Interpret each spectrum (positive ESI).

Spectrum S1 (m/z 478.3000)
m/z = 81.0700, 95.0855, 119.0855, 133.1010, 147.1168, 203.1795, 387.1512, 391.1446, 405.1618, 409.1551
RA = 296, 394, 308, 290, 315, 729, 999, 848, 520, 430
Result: Small ions: 147.1168 C11H15+, 119.0855 C9H11+, 95.0855 C7H11+, 81.0700 C6H9+. tR 5.7 min.

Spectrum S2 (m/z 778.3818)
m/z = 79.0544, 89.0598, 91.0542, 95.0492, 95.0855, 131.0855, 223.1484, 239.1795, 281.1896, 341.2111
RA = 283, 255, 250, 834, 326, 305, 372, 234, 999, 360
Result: Ion formula probably C36H60NO17+. tR 5.7 min.
Fragment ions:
341.2111 C22H29O3+
281.1896 C20H25O+
239.1795 C18H23+
223.1484 C17H19+
131.0855 C10H11+
95.0855 C7H11+
95.0492 C6H7O+
91.0542 C7H7+
89.0598 C4H9O2+
79.0544 C6H7+

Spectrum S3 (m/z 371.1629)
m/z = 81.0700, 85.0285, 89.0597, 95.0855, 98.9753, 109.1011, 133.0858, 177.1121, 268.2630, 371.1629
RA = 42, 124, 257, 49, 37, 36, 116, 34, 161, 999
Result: Small ions: 109.1011 C8H13+, 95.0855 C7H11+, 89.0597 C4H9O2+, 85.0285 C4H5O2+, 81.0700 C6H9+. Often a marker: 89.0597 (polyethylene glycol unit); isomers are possible. tR 5.7 min.

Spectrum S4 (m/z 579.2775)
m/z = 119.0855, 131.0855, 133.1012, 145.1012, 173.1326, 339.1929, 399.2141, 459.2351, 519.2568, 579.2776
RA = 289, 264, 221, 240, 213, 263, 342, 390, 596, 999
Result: Ion formula probably C28H44NaO11+. tR 5.7 min.
Fragment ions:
579.2776 C28H44NaO11+ precursor
519.2568 C26H40NaO9+ (C2H4O2 lost)
459.2351 C24H36NaO7+
399.2141 C22H32NaO5+
339.1929 C20H28NaO3+
173.1326 C13H17+
145.1012 C11H13+
131.0855 C10H11+
119.0855 C9H11+

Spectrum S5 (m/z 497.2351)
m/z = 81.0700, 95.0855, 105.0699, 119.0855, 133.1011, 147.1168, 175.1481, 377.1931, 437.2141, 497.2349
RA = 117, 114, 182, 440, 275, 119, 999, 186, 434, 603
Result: Mass differences fit C2H4O2 to 437.2141. Small ions: 147.1168 C11H15+, 119.0855 C9H11+, 105.0699 C8H9+, 95.0855 C7H11+, 81.0700 C6H9+. Ranked ion formulas (unconfirmed): C20H37N2O12+ (score 0.12, explains 97%). tR 5.7 min.

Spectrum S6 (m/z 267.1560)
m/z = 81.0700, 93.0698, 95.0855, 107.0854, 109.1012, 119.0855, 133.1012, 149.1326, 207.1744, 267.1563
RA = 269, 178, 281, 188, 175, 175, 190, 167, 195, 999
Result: Ion formula probably C13H24NaO4+. tR 5.7 min.
Fragment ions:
267.1563 C13H24NaO4+ precursor
149.1326 C11H17+
119.0855 C9H11+
109.1012 C8H13+
107.0854 C8H11+
95.0855 C7H11+
93.0698 C7H9+
81.0700 C6H9+

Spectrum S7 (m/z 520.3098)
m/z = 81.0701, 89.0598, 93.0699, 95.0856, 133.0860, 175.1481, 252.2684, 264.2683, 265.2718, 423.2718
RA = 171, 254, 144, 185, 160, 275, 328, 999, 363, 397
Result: Ion formula probably C23H47NNaO10+. Another ion of the same compound would help confirm this. tR 5.8 min.
Fragment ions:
264.2683 C18H34N+
252.2684 C17H34N+
175.1481 C13H19+
95.0856 C7H11+
93.0699 C7H9+
89.0598 C4H9O2+
81.0701 C6H9+

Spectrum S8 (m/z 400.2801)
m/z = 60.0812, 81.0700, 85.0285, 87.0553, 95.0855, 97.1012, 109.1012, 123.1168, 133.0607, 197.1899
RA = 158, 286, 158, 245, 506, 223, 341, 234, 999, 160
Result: [M+H]+ of C20H37N3O5; a weak lead is CCCCCCCCCCCCCC(=O)NCC(=O)NC(CC(N)=O)C(=O)O or something close to it. Class: Carboxylic acids and derivatives. tR 5.8 min.
Structure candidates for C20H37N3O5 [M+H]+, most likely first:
CCCCCCCCCCCCCC(=O)NCC(=O)NC(CC(N)=O)C(=O)O, p=61%
something else, p=39%
Fragment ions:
197.1899 C13H25O+
133.0607 C4H9N2O3+
123.1168 C9H15+
109.1012 C8H13+
97.1012 C7H13+
95.0855 C7H11+
87.0553 C3H7N2O+
85.0285 C4H5O2+
81.0700 C6H9+
60.0812 C3H10N+

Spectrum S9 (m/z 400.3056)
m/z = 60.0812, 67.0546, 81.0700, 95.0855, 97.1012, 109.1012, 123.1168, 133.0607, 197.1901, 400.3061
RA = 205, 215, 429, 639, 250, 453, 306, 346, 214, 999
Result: Ion C22H42NO5+, likely [M+H]+ of C22H41NO5; structure open. tR 5.8 min.
Fragment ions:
400.3061 C22H42NO5+ precursor
197.1901 C13H25O+
123.1168 C9H15+
109.1012 C8H13+
97.1012 C7H13+
95.0855 C7H11+
81.0700 C6H9+
67.0546 C5H7+
60.0812 C3H10N+

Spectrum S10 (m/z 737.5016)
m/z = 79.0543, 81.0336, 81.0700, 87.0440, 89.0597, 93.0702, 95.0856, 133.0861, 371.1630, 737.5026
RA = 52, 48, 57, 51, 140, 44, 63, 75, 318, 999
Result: Ion formula probably C36H74NaO13+. Another ion of the same compound would help confirm this. tR 5.8 min.
Fragment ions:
737.5026 C36H74NaO13+ precursor
95.0856 C7H11+
93.0702 C7H9+
89.0597 C4H9O2+
87.0440 C4H7O2+
81.0700 C6H9+
81.0336 C5H5O+
79.0543 C6H7+

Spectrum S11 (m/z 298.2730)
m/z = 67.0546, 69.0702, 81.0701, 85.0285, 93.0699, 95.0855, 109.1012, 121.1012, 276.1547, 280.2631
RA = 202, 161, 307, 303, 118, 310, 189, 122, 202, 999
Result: Ion C18H36NO2+, likely [M+H]+ of C18H35NO2; structure open. tR 5.8 min.
Fragment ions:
280.2631 C18H34NO+ (H2O lost)
121.1012 C9H13+
109.1012 C8H13+
95.0855 C7H11+
93.0699 C7H9+
85.0285 C4H5O2+
81.0701 C6H9+
69.0702 C5H9+
67.0546 C5H7+

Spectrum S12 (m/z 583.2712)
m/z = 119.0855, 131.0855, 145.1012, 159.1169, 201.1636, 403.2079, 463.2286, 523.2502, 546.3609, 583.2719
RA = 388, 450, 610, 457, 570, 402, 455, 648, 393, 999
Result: Ion C27H44NaO12+, likely [M+Na]+ of C27H44O12; structure open. Another ion of the same compound would help confirm this. tR 5.8 min.
Fragment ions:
583.2719 C27H44NaO12+ precursor
523.2502 C25H40NaO10+ (C2H4O2 lost)
463.2286 C23H36NaO8+
403.2079 C21H32NaO6+
201.1636 C15H21+
159.1169 C12H15+
145.1012 C11H13+
131.0855 C10H11+
119.0855 C9H11+

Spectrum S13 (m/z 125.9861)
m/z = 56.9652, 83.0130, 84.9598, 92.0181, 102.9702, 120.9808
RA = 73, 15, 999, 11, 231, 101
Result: Probably not a sample metabolite as such: calcium adduct ion, CaC3H4NO2+. tR 5.8 min.

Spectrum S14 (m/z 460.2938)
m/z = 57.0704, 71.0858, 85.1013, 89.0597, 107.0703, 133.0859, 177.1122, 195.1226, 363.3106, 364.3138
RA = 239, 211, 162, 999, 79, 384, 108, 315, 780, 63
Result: [M+NH4]+ of C20H42O8S; a weak lead is CCCCCCCCCCCCOCCOCCOCCOCCOS(=O)(=O)O or something close to it. Class: Organic sulfuric acids and derivatives. tR 5.9 min.
Structure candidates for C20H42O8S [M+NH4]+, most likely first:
CCCCCCCCCCCCOCCOCCOCCOCCOS(=O)(=O)O, p=56%
something else, p=44%
Fragment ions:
363.3106 C20H43O5+ (H3NO3S lost)
195.1226 C8H19O5+
177.1122 C8H17O4+
107.0703 C4H11O3+
89.0597 C4H9O2+
85.1013 C6H13+
71.0858 C5H11+
57.0704 C4H9+

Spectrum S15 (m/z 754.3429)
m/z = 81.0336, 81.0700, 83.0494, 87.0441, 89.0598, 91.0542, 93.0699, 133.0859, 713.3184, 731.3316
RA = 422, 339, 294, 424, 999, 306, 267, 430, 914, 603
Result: Small ions: 93.0699 C7H9+, 91.0542 C7H7+, 89.0598 C4H9O2+, 87.0441 C4H7O2+, 83.0494 C5H7O+, 81.0700 C6H9+, 81.0336 C5H5O+. Often a marker: 91.0542 (benzyl or tropylium), 89.0598 (polyethylene glycol unit); isomers are possible. tR 5.9 min.

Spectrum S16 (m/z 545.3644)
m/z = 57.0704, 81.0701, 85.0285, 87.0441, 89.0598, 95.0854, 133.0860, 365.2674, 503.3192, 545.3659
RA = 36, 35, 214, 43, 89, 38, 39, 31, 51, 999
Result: Mass differences fit C3H6 to 503.3192. Small ions: 95.0854 C7H11+, 89.0598 C4H9O2+, 87.0441 C4H7O2+, 85.0285 C4H5O2+, 81.0701 C6H9+, 57.0704 C4H9+. Often a marker: 89.0598 (polyethylene glycol unit); isomers are possible. tR 5.9 min.

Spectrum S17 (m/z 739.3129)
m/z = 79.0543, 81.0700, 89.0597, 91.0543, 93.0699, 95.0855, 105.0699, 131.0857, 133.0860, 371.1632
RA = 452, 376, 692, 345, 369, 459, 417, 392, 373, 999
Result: Ranked ion formulas (unconfirmed): C31H51N2O18+ (score 0.51, explains 100%); C36H51O16+ (score 0.17, explains 96%); C43H47O11+ (score 0.10, explains 96%). If right, neutral C31H47NO18, [M+NH4]+. If C31H51N2O18+: fragments: 371.1632 C25H23O3+, 131.0857 C10H11+, 105.0699 C8H9+, 95.0855 C7H11+, 93.0699 C7H9+, 91.0543 C7H7+, 89.0597 C4H9O2+, 81.0700 C6H9+, 79.0543 C6H7+. tR 5.9 min.

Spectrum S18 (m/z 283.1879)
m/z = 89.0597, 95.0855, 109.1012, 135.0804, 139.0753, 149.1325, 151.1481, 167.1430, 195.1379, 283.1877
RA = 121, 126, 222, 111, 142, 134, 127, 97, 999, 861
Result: Ion C14H28NaO4+, likely [M+Na]+ of C14H28O4; structure open. This scan alone may not settle the call. tR 5.9 min.
Fragment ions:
283.1877 C14H28NaO4+ precursor
195.1379 C12H19O2+ (C2H9NaO2 lost)
167.1430 C11H19O+
151.1481 C11H19+
149.1325 C11H17+
139.0753 C8H11O2+
135.0804 C9H11O+
109.1012 C8H13+
95.0855 C7H11+

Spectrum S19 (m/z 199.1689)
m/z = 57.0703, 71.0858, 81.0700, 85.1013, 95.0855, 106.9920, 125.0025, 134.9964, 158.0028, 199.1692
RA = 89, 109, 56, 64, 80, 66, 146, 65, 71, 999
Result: Ion formula probably C12H23O2+. tR 5.9 min.
Structure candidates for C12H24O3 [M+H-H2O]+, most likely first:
2-hydroxyethyl decanoate, CCCCCCCCCC(=O)OCCO, p=38%
something else, p=62%
Fragment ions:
199.1692 C12H23O2+ precursor
95.0855 C7H11+
85.1013 C6H13+
81.0700 C6H9+
71.0858 C5H11+
57.0703 C4H9+

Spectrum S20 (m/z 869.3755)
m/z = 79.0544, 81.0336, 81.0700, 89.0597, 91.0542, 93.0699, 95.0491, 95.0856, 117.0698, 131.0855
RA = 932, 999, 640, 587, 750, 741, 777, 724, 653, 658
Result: Ion formula probably C40H62NaO19+. The call may need more than this one scan. tR 5.9 min.
Fragment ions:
131.0855 C10H11+
117.0698 C9H9+
95.0856 C7H11+
95.0491 C6H7O+
93.0699 C7H9+
91.0542 C7H7+
89.0597 C4H9O2+
81.0700 C6H9+
81.0336 C5H5O+
79.0544 C6H7+

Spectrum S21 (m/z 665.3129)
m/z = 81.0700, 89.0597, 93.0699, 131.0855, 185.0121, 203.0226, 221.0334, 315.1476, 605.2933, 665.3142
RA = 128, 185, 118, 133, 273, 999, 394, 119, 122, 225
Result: Ion formula probably C32H50NaO13+. Another ion of the same compound would help confirm this. Some main peaks are unassigned, so the spectrum may be mixed. tR 5.9 min.

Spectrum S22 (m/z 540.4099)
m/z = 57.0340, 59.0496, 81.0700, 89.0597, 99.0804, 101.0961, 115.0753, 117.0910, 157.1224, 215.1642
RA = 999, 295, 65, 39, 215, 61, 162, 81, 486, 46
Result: Ion C27H58NO9+, likely [M+NH4]+ of C27H54O9; structure open. Class: Organooxygen compounds. tR 5.9 min.
Structure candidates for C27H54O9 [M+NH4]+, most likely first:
C=CCOCC(C)OCC(C)OCC(C)OCC(C)OCC(C)OCC(C)OCC(C)OCC(C)O (in silico), p=19%
C=CCOC(C)COC(C)COC(C)COC(C)COC(C)COC(C)COC(C)COC(C)CO (in silico), p=3%
something else, p=78%
Fragment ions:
215.1642 C12H23O3+
157.1224 C9H17O2+
117.0910 C6H13O2+
115.0753 C6H11O2+
101.0961 C6H13O+
99.0804 C6H11O+
81.0700 C6H9+
59.0496 C3H7O+
57.0340 C3H5O+

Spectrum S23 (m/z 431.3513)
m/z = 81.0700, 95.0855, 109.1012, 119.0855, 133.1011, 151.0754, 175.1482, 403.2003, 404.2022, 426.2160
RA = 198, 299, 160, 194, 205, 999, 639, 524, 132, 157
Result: Ion formula probably C28H47O3+. tR 5.9 min.
Fragment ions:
175.1482 C13H19+
151.0754 C9H11O2+
119.0855 C9H11+
109.1012 C8H13+
95.0855 C7H11+
81.0700 C6H9+

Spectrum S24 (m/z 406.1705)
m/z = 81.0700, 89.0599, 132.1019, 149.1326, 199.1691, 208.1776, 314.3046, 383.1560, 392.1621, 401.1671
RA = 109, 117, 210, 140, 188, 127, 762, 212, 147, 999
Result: Ion formula probably C17H28NO10+. tR 5.9 min.

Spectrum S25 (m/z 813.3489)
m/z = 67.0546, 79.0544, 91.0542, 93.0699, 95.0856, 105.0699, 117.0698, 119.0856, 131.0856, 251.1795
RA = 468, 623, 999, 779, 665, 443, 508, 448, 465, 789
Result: Small ions: 131.0856 C10H11+, 119.0856 C9H11+, 117.0698 C9H9+, 105.0699 C8H9+, 95.0856 C7H11+, 93.0699 C7H9+, 91.0542 C7H7+, 79.0544 C6H7+, 67.0546 C5H7+. Often a marker: 91.0542 (benzyl or tropylium); isomers are possible. tR 5.9 min.

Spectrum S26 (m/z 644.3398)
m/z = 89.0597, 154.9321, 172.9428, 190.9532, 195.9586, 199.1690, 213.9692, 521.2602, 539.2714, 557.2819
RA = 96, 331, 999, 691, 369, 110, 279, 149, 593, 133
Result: Small ions: 89.0597 C4H9O2+. tR 6.0 min.

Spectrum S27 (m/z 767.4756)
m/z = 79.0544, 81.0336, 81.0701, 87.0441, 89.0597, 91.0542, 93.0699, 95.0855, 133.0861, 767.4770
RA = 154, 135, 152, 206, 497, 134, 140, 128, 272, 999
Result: Ion C36H72NaO15+, likely [M+Na]+ of C36H72O15; structure open. This scan alone may not settle the call. tR 6.0 min.
Structure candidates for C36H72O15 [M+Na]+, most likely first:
CCCCCCCCCC(=O)OCCOCCOCCOCCOCCOCCOCCOCCOCCOCCOCCOCCOCCO, p=38%
something else, p=62%
Fragment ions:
767.4770 C36H72NaO15+ precursor
95.0855 C7H11+
93.0699 C7H9+
91.0542 C7H7+
89.0597 C4H9O2+
87.0441 C4H7O2+
81.0701 C6H9+
81.0336 C5H5O+
79.0544 C6H7+

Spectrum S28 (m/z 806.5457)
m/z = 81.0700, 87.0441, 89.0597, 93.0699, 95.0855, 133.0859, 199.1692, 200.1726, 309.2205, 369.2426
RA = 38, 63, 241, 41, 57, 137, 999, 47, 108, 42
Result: Ion C38H80NO16+, likely [M+NH4]+ of C38H76O16; structure open. tR 6.0 min.
Structure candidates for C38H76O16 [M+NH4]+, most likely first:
CCCCCCCCCC(=O)OCCOCCOCCOCCOCCOCCOCCOCCOCCOCCOCCOCCOCCOCCO, p=46%
something else, p=54%
Fragment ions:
369.2426 C24H33O3+
309.2205 C22H29O+
199.1692 C12H23O2+
95.0855 C7H11+
93.0699 C7H9+
89.0597 C4H9O2+
87.0441 C4H7O2+

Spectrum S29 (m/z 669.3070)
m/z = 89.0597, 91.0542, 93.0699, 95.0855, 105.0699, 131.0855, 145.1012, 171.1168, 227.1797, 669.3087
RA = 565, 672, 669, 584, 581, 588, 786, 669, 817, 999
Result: Small ions: 171.1168 C13H15+, 145.1012 C11H13+, 131.0855 C10H11+, 105.0699 C8H9+, 95.0855 C7H11+, 93.0699 C7H9+, 91.0542 C7H7+, 89.0597 C4H9O2+. Often a marker: 91.0542 (benzyl or tropylium), 89.0597 (polyethylene glycol unit); isomers are possible. Ranked ion formulas (unconfirmed): C28H49N2O16+ (score 0.43, explains 100%); C40H45O9+ (score 0.11, explains 100%). tR 6.0 min.

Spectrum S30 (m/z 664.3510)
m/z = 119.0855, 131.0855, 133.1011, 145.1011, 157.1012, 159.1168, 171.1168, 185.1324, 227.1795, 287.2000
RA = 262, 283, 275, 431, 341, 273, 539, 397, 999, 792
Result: Small ions: 171.1168 C13H15+, 159.1168 C12H15+, 157.1012 C12H13+, 145.1011 C11H13+, 131.0855 C10H11+, 119.0855 C9H11+. Ranked ion formulas (unconfirmed): C31H54NO14+ (score 0.27, explains 100%). tR 6.0 min.

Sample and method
Sample origin: Homo sapiens
Mass spectrometer: Q Exactive
Study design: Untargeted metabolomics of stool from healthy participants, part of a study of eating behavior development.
Material: stool
Extract: ethanol-water (9:1)
Clinical group: healthy
Method: C18 RP-UHPLC, Q Exactive, positive mode
Dataset: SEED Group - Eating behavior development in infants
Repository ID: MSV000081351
